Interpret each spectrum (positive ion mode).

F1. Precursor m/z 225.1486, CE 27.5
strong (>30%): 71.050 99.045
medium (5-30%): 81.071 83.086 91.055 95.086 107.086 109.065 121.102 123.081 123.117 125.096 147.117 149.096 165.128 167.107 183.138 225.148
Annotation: Likely formula C13H20O3 ([M+H]+, ion C13H21O3+). Confidence 0.83.
Peak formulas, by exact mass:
71.050 C4H7O+
81.071 C6H9+
83.086 C6H11+
91.055 C7H7+
95.086 C7H11+
99.045 C5H7O2+
107.086 C8H11+
109.065 C7H9O+
121.102 C9H13+
123.081 C8H11O+
123.117 C9H15+
125.096 C8H13O+
147.117 C11H15+ (C2H6O3 lost)
149.096 C10H13O+ (C3H8O2 lost)
165.128 C11H17O+ (C2H4O2 lost)
167.107 C10H15O2+ (C3H6O lost)
183.138 C11H19O2+ (C2H2O lost)
225.148 precursor

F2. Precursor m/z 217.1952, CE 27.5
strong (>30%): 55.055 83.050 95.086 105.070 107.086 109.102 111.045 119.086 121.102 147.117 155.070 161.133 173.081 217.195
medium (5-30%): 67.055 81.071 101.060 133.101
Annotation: Tentative composition C16H25+. Confidence 0.81.
Peak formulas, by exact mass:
55.055 C4H7+
67.055 C5H7+
81.071 C6H9+
95.086 C7H11+
105.070 C8H9+
107.086 C8H11+
109.102 C8H13+
119.086 C9H11+ (C7H14 lost)
121.102 C9H13+ (C7H12 lost)
133.101 C10H13+ (C6H12 lost)
147.117 C11H15+ (C5H10 lost)
161.133 C12H17+ (C4H8 lost)
217.195 precursor

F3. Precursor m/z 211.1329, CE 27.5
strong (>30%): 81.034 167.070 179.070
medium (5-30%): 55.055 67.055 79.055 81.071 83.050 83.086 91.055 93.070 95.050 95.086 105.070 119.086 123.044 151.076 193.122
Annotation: Likely formula C12H18O3 ([M+H]+, ion C12H19O3+). Confidence 0.76.
Peak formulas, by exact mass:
55.055 C4H7+
67.055 C5H7+
79.055 C6H7+
81.034 C5H5O+
81.071 C6H9+
83.050 C5H7O+
83.086 C6H11+
91.055 C7H7+
93.070 C7H9+
95.050 C6H7O+
95.086 C7H11+
105.070 C8H9+
119.086 C9H11+ (C3H8O3 lost)
123.044 C7H7O2+ (C5H12O lost)
151.076 C9H11O2+ (C3H8O lost)
167.070 C9H11O3+ (C3H8 lost)
193.122 C12H17O2+ (H2O lost)

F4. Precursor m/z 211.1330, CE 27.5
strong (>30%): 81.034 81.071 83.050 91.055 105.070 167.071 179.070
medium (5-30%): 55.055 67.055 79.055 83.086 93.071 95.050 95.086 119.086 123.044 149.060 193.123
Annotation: Likely formula C12H18O3 ([M+H]+, ion C12H19O3+). Confidence 0.76.
Peak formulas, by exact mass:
55.055 C4H7+
67.055 C5H7+
79.055 C6H7+
81.034 C5H5O+
81.071 C6H9+
83.050 C5H7O+
83.086 C6H11+
91.055 C7H7+
93.071 C7H9+
95.050 C6H7O+
95.086 C7H11+
105.070 C8H9+
119.086 C9H11+ (C3H8O3 lost)
123.044 C7H7O2+ (C5H12O lost)
149.060 C9H9O2+ (C3H10O lost)
167.071 C9H11O3+ (C3H8 lost)
193.123 C12H17O2+ (H2O lost)

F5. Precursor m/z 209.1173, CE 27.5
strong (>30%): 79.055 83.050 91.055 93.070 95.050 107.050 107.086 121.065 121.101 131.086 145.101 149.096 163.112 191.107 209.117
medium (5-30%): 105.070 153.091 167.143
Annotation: Tentatively 12-hydroxyjasmonic acid, O=C(O)CC1CCC(=O)C1CC=CCCO or a related isomer (C12H18O4, [M+H-H2O]+). Confidence 0.62.
Peak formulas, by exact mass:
79.055 C6H7+
83.050 C5H7O+
91.055 C7H7+
93.070 C7H9+
95.050 C6H7O+
105.070 C8H9+
107.050 C7H7O+
107.086 C8H11+
121.065 C8H9O+ (C4H8O2 lost)
121.101 C9H13+ (C3H4O3 lost)
131.086 C10H11+ (C2H6O3 lost)
145.101 C11H13+ (CH2O2 + H2O lost)
149.096 C10H13O+ (C2H4O2 lost)
153.091 C9H13O2+ (C3H4O lost)
163.112 C11H15O+ (CH2O2 lost)
191.107 C12H15O2+ (H2O lost)
209.117 precursor
Ranked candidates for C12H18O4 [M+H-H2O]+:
12-hydroxyjasmonic acid, O=C(O)CC1CCC(=O)C1CC=CCCO, p=22%
4'-hydroxyjasmonic acid, CC(O)C=CCC1C(=O)CCC1CC(=O)O, p=6%
none of these, p=72%

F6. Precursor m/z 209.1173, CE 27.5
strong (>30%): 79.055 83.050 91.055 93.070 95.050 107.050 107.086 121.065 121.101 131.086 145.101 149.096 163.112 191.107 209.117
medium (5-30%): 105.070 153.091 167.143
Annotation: Tentatively 12-hydroxyjasmonic acid, O=C(O)CC1CCC(=O)C1CC=CCCO or a related isomer (C12H18O4, [M+H-H2O]+). Confidence 0.62.
Peak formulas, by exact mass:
79.055 C6H7+
83.050 C5H7O+
91.055 C7H7+
93.070 C7H9+
95.050 C6H7O+
105.070 C8H9+
107.050 C7H7O+
107.086 C8H11+
121.065 C8H9O+ (C4H8O2 lost)
121.101 C9H13+ (C3H4O3 lost)
131.086 C10H11+ (C2H6O3 lost)
145.101 C11H13+ (CH2O2 + H2O lost)
149.096 C10H13O+ (C2H4O2 lost)
153.091 C9H13O2+ (C3H4O lost)
163.112 C11H15O+ (CH2O2 lost)
191.107 C12H15O2+ (H2O lost)
209.117 precursor
Ranked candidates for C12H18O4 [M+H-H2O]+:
12-hydroxyjasmonic acid, O=C(O)CC1CCC(=O)C1CC=CCCO, p=22%
4'-hydroxyjasmonic acid, CC(O)C=CCC1C(=O)CCC1CC(=O)O, p=6%
none of these, p=72%

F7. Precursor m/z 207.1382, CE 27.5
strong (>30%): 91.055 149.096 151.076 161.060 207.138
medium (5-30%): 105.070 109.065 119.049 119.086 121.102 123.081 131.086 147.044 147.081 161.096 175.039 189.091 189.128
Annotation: Composition C13H19O2+; not identified further. Confidence 1.00.
Peak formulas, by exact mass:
91.055 C7H7+
105.070 C8H9+
109.065 C7H9O+ (C6H10O lost)
119.049 C8H7O+ (C5H12O lost)
119.086 C9H11+ (C4H8O2 lost)
121.102 C9H13+ (C4H6O2 lost)
123.081 C8H11O+ (C5H8O lost)
131.086 C10H11+ (C3H8O2 lost)
147.081 C10H11O+ (C3H8O lost)
149.096 C10H13O+ (C3H6O lost)
151.076 C9H11O2+ (C4H8 lost)
161.096 C11H13O+ (C2H6O lost)
189.128 C13H17O+ (H2O lost)
207.138 precursor

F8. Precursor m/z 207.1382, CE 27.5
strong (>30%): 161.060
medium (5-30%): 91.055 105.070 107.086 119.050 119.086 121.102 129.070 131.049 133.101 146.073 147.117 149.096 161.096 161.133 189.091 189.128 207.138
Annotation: Composition C13H19O2+; not identified further. Confidence 1.00.
Peak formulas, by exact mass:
91.055 C7H7+
105.070 C8H9+
107.086 C8H11+
119.050 C8H7O+ (C5H12O lost)
119.086 C9H11+ (C4H8O2 lost)
121.102 C9H13+ (C4H6O2 lost)
129.070 C10H9+ (C3H10O2 lost)
133.101 C10H13+ (C3H6O2 lost)
147.117 C11H15+ (C2H4O2 lost)
149.096 C10H13O+ (C3H6O lost)
161.096 C11H13O+ (C2H6O lost)
161.133 C12H17+ (CH2O2 lost)
189.128 C13H17O+ (H2O lost)
207.138 precursor

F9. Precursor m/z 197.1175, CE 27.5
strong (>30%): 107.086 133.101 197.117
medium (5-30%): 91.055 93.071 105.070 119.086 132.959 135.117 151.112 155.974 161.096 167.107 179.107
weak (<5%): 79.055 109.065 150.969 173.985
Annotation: [M+H]+ of C11H16O3, probably Loliolide, CC1(C)CC(O)CC2(C)OC(=O)C=C12. Confidence 0.73.
Peak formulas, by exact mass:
79.055 C6H7+
91.055 C7H7+
93.071 C7H9+
105.070 C8H9+ (C3H8O3 lost)
107.086 C8H11+ (C3H6O3 lost)
109.065 C7H9O+ (C4H8O2 lost)
119.086 C9H11+ (C2H6O3 lost)
133.101 C10H13+ (CH2O2 + H2O lost)
135.117 C10H15+ (CH2O3 lost)
151.112 C10H15O+ (CH2O2 lost)
161.096 C11H13O+ (2 H2O lost)
167.107 C10H15O2+ (CH2O lost)
179.107 C11H15O2+ (H2O lost)
197.117 precursor
Ranked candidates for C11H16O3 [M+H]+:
Loliolide, CC1(C)CC(O)CC2(C)OC(=O)C=C12, p=73%
CC1C2CC(C1CO)C1C(=O)OCC21, p=5%
none of these, p=22%

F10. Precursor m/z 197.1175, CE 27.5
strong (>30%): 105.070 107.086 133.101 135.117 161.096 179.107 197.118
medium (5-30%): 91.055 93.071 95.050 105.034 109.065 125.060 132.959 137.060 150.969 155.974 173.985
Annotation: [M+H]+ of C11H16O3, probably Loliolide, CC1(C)CC(O)CC2(C)OC(=O)C=C12. Confidence 0.82.
Peak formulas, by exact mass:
91.055 C7H7+
93.071 C7H9+
95.050 C6H7O+
105.034 C7H5O+ (C4H12O2 lost)
105.070 C8H9+ (C3H8O3 lost)
107.086 C8H11+ (C3H6O3 lost)
109.065 C7H9O+ (C4H8O2 lost)
125.060 C7H9O2+ (C4H8O lost)
133.101 C10H13+ (CH2O2 + H2O lost)
135.117 C10H15+ (CH2O3 lost)
137.060 C8H9O2+ (C3H8O lost)
161.096 C11H13O+ (2 H2O lost)
179.107 C11H15O2+ (H2O lost)
197.118 precursor
Ranked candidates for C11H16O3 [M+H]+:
Loliolide, CC1(C)CC(O)CC2(C)OC(=O)C=C12, p=82%
none of these, p=18%

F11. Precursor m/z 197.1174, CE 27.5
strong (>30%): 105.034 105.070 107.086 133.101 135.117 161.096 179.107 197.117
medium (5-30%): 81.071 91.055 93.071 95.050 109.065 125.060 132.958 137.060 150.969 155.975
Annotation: [M+H]+ of C11H16O3, probably Loliolide, CC1(C)CC(O)CC2(C)OC(=O)C=C12. Confidence 0.82.
Peak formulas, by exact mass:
81.071 C6H9+
91.055 C7H7+
93.071 C7H9+
95.050 C6H7O+
105.034 C7H5O+ (C4H12O2 lost)
105.070 C8H9+ (C3H8O3 lost)
107.086 C8H11+ (C3H6O3 lost)
109.065 C7H9O+ (C4H8O2 lost)
125.060 C7H9O2+ (C4H8O lost)
133.101 C10H13+ (CH2O2 + H2O lost)
135.117 C10H15+ (CH2O3 lost)
137.060 C8H9O2+ (C3H8O lost)
161.096 C11H13O+ (2 H2O lost)
179.107 C11H15O2+ (H2O lost)
197.117 precursor
Ranked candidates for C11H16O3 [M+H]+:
Loliolide, CC1(C)CC(O)CC2(C)OC(=O)C=C12, p=82%
none of these, p=18%

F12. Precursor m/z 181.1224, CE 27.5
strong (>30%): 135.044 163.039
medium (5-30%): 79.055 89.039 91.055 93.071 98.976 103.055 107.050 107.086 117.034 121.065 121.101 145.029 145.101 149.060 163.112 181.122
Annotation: Composition C11H17O2+; not identified further. Much of the strong signal is not assigned to this ion.

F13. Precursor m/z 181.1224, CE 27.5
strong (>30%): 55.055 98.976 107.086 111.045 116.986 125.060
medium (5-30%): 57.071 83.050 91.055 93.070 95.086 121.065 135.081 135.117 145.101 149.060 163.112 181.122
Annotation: Likely formula C11H16O2 ([M+H]+, ion C11H17O2+). Confidence 0.81.
Peak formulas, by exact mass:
55.055 C4H7+
57.071 C4H9+
83.050 C5H7O+ (C6H10O lost)
91.055 C7H7+ (C4H10O2 lost)
93.070 C7H9+ (C4H8O2 lost)
95.086 C7H11+ (C4H6O2 lost)
107.086 C8H11+ (C3H6O2 lost)
111.045 C6H7O2+ (C5H10 lost)
121.065 C8H9O+ (C3H8O lost)
125.060 C7H9O2+ (C4H8 lost)
135.081 C9H11O+ (C2H6O lost)
135.117 C10H15+ (CH2O2 lost)
145.101 C11H13+ (2 H2O lost)
163.112 C11H15O+ (H2O lost)
181.122 precursor

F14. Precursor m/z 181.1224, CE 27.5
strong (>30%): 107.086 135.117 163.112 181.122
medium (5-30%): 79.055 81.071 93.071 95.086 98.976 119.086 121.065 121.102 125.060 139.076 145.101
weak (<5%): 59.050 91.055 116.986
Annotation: [M+H]+ of C11H16O2, probably Dihydroactinidiolide, CC1(C)CCCC2(C)OC(=O)C=C12. Confidence 0.82.
Peak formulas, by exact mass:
59.050 C3H7O+
79.055 C6H7+
81.071 C6H9+
91.055 C7H7+ (C4H10O2 lost)
93.071 C7H9+ (C4H8O2 lost)
95.086 C7H11+ (C4H6O2 lost)
107.086 C8H11+ (C3H6O2 lost)
119.086 C9H11+ (C2H6O2 lost)
121.065 C8H9O+ (C3H8O lost)
121.102 C9H13+ (C2H4O2 lost)
125.060 C7H9O2+ (C4H8 lost)
135.117 C10H15+ (CH2O2 lost)
139.076 C8H11O2+ (C3H6 lost)
145.101 C11H13+ (2 H2O lost)
163.112 C11H15O+ (H2O lost)
181.122 precursor
Ranked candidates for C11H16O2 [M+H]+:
Dihydroactinidiolide, CC1(C)CCCC2(C)OC(=O)C=C12, p=82%
none of these, p=18%

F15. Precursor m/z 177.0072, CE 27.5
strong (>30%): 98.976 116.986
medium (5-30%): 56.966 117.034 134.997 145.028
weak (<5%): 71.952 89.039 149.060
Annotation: Reads as calcium adduct ion (CaC4H9O5+). Confidence 0.76.

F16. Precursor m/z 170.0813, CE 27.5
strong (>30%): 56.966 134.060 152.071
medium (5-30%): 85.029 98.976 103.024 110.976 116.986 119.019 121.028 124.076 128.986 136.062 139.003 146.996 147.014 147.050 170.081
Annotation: [M+H]+ of C8H11NO3; best candidate, uncertain: pyridoxine, Cc1ncc(CO)c(CO)c1O. Confidence 0.58.
Peak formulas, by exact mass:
85.029 C4H5O2+ (C4H7NO lost)
121.028 C7H5O2+ (CH7NO lost)
124.076 C7H10NO+ (CH2O2 lost)
134.060 C8H8NO+ (2 H2O lost)
152.071 C8H10NO2+ (H2O lost)
170.081 precursor
Ranked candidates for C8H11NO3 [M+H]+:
pyridoxine, Cc1ncc(CO)c(CO)c1O, p=58%
none of these, p=42%

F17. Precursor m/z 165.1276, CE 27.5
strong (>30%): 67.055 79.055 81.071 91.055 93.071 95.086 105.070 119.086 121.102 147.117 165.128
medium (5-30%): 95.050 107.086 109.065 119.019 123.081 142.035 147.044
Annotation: Likely formula C11H16O ([M+H]+, ion C11H17O+). Confidence 0.81.
Peak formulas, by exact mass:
67.055 C5H7+ (C6H10O lost)
79.055 C6H7+ (C5H10O lost)
81.071 C6H9+ (C5H8O lost)
91.055 C7H7+ (C4H10O lost)
93.071 C7H9+ (C4H8O lost)
95.050 C6H7O+ (C5H10 lost)
95.086 C7H11+ (C4H6O lost)
105.070 C8H9+ (C3H8O lost)
107.086 C8H11+ (C3H6O lost)
109.065 C7H9O+ (C4H8 lost)
119.086 C9H11+ (C2H6O lost)
121.102 C9H13+ (C2H4O lost)
123.081 C8H11O+ (C3H6 lost)
147.117 C11H15+ (H2O lost)
165.128 precursor
Ranked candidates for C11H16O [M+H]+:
bicyclo[5.3.1]undec-7-en-2-one, O=C1CCCCC2=CCCC1C2, p=10%
none of these, p=90%

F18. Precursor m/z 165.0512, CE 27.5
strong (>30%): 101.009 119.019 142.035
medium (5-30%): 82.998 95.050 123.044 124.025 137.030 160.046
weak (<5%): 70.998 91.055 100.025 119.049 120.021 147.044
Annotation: Reads as magnesium adduct ion (MgC6H9N2O2+). Confidence 0.59.

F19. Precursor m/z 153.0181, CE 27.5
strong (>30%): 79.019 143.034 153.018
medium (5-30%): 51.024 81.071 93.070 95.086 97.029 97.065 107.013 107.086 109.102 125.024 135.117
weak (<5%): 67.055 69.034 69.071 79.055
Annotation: [M+H-H2O]+ of C7H6O5, probably Gallic acid, O=C(O)c1cc(O)c(O)c(O)c1.

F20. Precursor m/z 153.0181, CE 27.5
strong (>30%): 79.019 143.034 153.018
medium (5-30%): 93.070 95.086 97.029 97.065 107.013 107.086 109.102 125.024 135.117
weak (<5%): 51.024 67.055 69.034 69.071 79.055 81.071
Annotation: [M+H-H2O]+ of C7H6O5, probably Gallic acid, O=C(O)c1cc(O)c(O)c(O)c1. Confidence 0.77.
Peak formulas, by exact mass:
51.024 C4H3+
69.034 C4H5O+ (C3O3 lost)
79.019 C5H3O+ (C2H2O3 lost)
97.029 C5H5O2+ (C2O2 lost)
125.024 C6H5O3+ (CO lost)
153.018 precursor
Ranked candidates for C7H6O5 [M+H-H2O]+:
Gallic acid, O=C(O)c1cc(O)c(O)c(O)c1, p=77%
none of these, p=23%

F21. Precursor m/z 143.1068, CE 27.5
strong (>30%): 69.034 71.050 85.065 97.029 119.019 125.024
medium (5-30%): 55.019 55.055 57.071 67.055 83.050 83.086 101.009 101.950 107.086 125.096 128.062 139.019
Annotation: Tentative composition C8H15O2+. The call may need more than this one scan. Confidence 0.71.
Peak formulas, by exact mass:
55.019 C3H3O+ (C5H12O lost)
55.055 C4H7+ (C4H8O2 lost)
57.071 C4H9+ (C4H6O2 lost)
67.055 C5H7+ (C3H8O2 lost)
69.034 C4H5O+ (C4H10O lost)
71.050 C4H7O+ (C4H8O lost)
83.050 C5H7O+ (C3H8O lost)
83.086 C6H11+ (C2H4O2 lost)
85.065 C5H9O+ (C3H6O lost)
107.086 C8H11+ (2 H2O lost)
125.096 C8H13O+ (H2O lost)

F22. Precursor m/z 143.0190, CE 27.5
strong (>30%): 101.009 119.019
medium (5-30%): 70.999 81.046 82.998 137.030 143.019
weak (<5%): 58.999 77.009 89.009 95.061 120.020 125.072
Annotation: Reads as magnesium adduct ion (MgC4H7O4+). Confidence 0.52.

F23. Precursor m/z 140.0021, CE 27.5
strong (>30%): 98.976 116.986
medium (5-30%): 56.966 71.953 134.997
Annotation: Likely inorganic or metal-containing ion. Confidence 0.80.

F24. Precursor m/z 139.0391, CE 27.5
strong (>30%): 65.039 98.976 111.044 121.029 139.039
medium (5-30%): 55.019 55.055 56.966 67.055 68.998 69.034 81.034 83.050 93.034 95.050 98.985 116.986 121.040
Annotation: Likely formula C7H6O3 ([M+H]+, ion C7H7O3+). Confidence 0.75.
Peak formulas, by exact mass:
55.019 C3H3O+ (C4H4O2 lost)
55.055 C4H7+ (C3O3 lost)
65.039 C5H5+ (C2H2O3 lost)
67.055 C5H7+ (C2O3 lost)
68.998 C3HO2+ (C4H6O lost)
69.034 C4H5O+ (C3H2O2 lost)
81.034 C5H5O+ (C2H2O2 lost)
83.050 C5H7O+ (C2O2 lost)
93.034 C6H5O+ (CH2O2 lost)
95.050 C6H7O+ (CO2 lost)
111.044 C6H7O2+ (CO lost)
121.029 C7H5O2+ (H2O lost)
139.039 precursor
Ranked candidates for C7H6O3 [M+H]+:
3,6-dihydroxycyclohepta-2,4,6-trien-1-one, O=c1cc(O)ccc(O)c1, p=6%
2-ethenyl-3-hydroxypyran-4-one, C=Cc1occc(=O)c1O, p=5%
Cc1occc(=O)c1C=O (in silico), p=4%
none of these, p=85%

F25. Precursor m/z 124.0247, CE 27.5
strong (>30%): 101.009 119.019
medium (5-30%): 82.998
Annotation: Reads as magnesium adduct ion (MgC4H6NO2+). Confidence 0.91.

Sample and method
Source given for the study: Rosa multiflora
Acquired on: Q Exactive
Title: Reference metabolome of Rosa multiflora, several tissues, redundant spectra removed
